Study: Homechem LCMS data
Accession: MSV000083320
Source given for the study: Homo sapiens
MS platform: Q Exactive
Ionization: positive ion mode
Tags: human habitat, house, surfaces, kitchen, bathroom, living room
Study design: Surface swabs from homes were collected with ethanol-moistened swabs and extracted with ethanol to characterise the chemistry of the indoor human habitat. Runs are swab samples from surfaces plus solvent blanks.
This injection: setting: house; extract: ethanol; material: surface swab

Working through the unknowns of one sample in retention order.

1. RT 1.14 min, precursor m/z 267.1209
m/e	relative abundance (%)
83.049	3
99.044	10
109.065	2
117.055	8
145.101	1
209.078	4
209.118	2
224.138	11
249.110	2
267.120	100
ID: Best ion formula, uncertain: C12H20NaO5+. This ion alone may not settle the call. Estimated probability 0.53.
Assigned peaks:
  m/z 83.049 C5H7O+
  m/z 99.044 C5H7O2+
  m/z 109.065 C7H9O+
  m/z 117.055 C5H9O3+
  m/z 145.101 C11H13+
  m/z 209.078 C9H14NaO4+
  m/z 209.118 C12H17O3+
  m/z 249.110 C12H18NaO4+
  m/z 267.120 C12H20NaO5+ (precursor)

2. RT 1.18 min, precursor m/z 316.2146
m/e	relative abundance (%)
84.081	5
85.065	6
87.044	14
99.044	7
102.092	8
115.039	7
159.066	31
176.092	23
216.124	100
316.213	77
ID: Low-mass fragments fit 115.039 C5H7O3+, 102.092 C5H12NO+, 99.044 C5H7O2+, 87.044 C4H7O2+, 85.065 C5H9O+, 84.081 C5H10N+. No formula scored well. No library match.

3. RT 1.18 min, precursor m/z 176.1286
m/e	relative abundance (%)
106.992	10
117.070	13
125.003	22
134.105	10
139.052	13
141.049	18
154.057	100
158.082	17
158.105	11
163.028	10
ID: The ion is C8H18NO3+. This scan alone may not settle the call.
